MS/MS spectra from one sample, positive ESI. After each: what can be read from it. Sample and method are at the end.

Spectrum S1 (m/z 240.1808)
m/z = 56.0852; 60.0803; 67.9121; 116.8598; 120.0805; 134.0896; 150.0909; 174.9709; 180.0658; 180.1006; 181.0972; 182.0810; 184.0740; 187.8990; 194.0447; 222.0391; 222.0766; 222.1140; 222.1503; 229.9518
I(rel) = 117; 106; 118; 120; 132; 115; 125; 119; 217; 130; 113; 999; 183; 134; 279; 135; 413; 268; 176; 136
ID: The ion is C10H26NO5+. A better scan would help confirm this. RT 48 s.

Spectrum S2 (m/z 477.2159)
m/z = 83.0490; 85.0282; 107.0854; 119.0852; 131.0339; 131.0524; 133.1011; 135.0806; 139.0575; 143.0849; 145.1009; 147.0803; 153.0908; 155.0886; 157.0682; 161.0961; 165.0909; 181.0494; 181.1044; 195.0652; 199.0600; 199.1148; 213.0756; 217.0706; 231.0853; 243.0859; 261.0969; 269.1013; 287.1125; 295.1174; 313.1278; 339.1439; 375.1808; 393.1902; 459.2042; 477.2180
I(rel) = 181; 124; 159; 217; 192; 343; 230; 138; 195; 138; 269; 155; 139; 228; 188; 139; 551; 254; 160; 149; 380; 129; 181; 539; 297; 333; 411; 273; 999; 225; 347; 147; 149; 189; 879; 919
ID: Mass differences fit H2O to 459.2042. Small ions: 165.0909 C10H13O2+, 153.0908 C9H13O2+, 145.1009 C11H13+, 143.0849 C11H11+, 133.1011 C10H13+, 131.0339 C5H7O4+, 119.0852 C9H11+, 107.0854 C8H11+, 85.0282 C4H5O2+, 83.0490 C5H7O+. Candidate ion formulas, none certain: C22H37O9S+ (score 0.16, explains 95%). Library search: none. RT 53 s.

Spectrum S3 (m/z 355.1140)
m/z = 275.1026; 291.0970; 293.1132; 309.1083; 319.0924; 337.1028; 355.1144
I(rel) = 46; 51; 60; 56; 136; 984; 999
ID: Likely formula C15H18N2O8 ([M+H]+, ion C15H19N2O8+). RT 53 s.
Ranked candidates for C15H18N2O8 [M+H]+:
- 0.08 O=C(O)CCCC(NC=CC1=CC(C(=O)O)=NC(C(=O)O)C1)C(=O)O (in silico)
- 0.04 Nc1c(CC(=O)O)c(N)c(CC(=O)O)c(CC(=O)O)c1CCC(=O)O
- 0.03 Nc1c(CCC(=O)O)c(CC(=O)O)c(N)c(CC(=O)O)c1CC(=O)O
- 0.85 something else
Annotated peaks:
- m/z 355.1144 C15H19N2O8+ precursor
- m/z 337.1028 C15H17N2O7+ (H2O lost)
- m/z 319.0924 C15H15N2O6+ (2 H2O lost)
- m/z 293.1132 C14H17N2O5+ (CH2O3 lost)
- m/z 291.0970 C14H15N2O5+ (CH2O2 + H2O lost)
- m/z 275.1026 C14H15N2O4+ (CH4O4 lost)

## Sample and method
Source given for the study: environmental samples
Instrument: LTQ Orbitrap Elite
This injection: setting: surf zone; material: seawater or river water; latitude and longitude as deposited: 32.87 N, 117.26 W; method: LC-MS/MS positive mode, LTQ Orbitrap Elite; extract: PPL solid-phase extraction
Dataset: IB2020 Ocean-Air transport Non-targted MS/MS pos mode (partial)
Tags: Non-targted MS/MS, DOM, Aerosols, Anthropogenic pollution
